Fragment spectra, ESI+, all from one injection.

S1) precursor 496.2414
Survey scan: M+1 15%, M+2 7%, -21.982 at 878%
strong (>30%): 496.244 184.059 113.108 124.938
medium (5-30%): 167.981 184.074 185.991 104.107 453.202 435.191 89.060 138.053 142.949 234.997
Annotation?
Fragments with one fitting formula: 113.108 C6H13N2+, 104.107 C5H14NO+, 89.060 C4H9O2+. Retention 10.6 min. CE 35.

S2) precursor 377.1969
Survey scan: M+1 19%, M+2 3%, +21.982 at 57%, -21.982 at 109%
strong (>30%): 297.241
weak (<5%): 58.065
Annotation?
[M+Na]+ of C16H34O6S; a weak lead is 2-(2-dodecoxyethoxy)ethyl hydrogen sulfate, CCCCCCCCCCCCOCCOCCOS(=O)(=O)O or something close to it. Estimated probability 0.54. Retention 10.6 min. CE 35.
Peak assignments: 297.241 = C16H34NaO3+ (SO3 lost)
Possible structures for C16H34O6S [M+Na]+ (probability): 2-(2-dodecoxyethoxy)ethyl hydrogen sulfate, CCCCCCCCCCCCOCCOCCOS(=O)(=O)O: 54%; none of these: 46%

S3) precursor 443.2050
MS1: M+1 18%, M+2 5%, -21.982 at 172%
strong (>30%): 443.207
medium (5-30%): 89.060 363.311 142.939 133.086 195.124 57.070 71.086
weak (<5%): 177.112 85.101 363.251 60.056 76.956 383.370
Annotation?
Precursor loses SO3 to 363.251. Fragments with one fitting formula: 133.086 C6H13O3+, 89.060 C4H9O2+, 85.101 C6H13+, 71.086 C5H11+, 57.070 C4H9+. Retention 10.7 min. CE 35.

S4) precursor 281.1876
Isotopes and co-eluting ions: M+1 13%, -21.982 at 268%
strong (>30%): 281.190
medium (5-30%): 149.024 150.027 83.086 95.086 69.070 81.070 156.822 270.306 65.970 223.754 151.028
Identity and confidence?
Tentative composition C18H26NaO+. Another ion of the same compound would help confirm this. Retention 10.7 min. CE 35.

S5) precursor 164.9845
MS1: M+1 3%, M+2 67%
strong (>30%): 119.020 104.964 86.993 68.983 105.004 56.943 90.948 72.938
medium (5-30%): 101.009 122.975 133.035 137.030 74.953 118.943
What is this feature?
Likely inorganic or metal-containing ion. Estimated probability 0.80. Retention 10.7 min. CE 35.

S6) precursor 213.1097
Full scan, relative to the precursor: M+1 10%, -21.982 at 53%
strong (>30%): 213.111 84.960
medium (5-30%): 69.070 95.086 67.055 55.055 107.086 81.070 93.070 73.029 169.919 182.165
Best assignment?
Tentative composition C9H18NaO4+. Estimated probability 0.60. Retention 10.8 min. CE 35.
Peak assignments: 213.111 = C9H18NaO4+ (precursor); 107.086 = C8H11+; 95.086 = C7H11+; 93.070 = C7H9+; 81.070 = C6H9+; 73.029 = C3H5O2+; 69.070 = C5H9+; 67.055 = C5H7+; 55.055 = C4H7+

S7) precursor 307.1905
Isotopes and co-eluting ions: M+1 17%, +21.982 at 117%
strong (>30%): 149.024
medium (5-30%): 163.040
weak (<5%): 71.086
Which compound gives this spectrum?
[M+H]+ of C18H26O4; a weak lead is 2-O-(3-methylbutyl) 1-O-pentyl benzene-1,2-dicarboxylate, CCCCCOC(=O)c1ccccc1C(=O)OCCC(C)C or something close to it. Likely class: Benzene and substituted derivatives. Estimated probability 0.50. Retention 10.8 min. CE 35.
Peak assignments: 163.040 = C9H7O3+; 149.024 = C8H5O3+

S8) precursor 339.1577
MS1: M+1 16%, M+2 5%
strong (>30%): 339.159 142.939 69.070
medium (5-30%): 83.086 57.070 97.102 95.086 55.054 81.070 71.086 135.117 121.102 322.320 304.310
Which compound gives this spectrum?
Fragments with one fitting formula: 135.117 C10H15+, 121.102 C9H13+, 97.102 C7H13+, 95.086 C7H11+, 83.086 C6H11+, 81.070 C6H9+, 71.086 C5H11+, 69.070 C5H9+, 57.070 C4H9+, 55.054 C4H7+. Retention 10.9 min. CE 35.

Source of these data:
Species: Vibrio cholerae
Acquired on: Thermo Fusion Orbitrap
Study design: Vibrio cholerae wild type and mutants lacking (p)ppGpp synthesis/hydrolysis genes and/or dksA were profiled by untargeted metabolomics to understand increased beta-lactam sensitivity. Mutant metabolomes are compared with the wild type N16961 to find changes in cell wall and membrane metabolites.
Method: rp pos
Material: bacterial cells
Strain: N16961 background
Genotype: wild type
Study: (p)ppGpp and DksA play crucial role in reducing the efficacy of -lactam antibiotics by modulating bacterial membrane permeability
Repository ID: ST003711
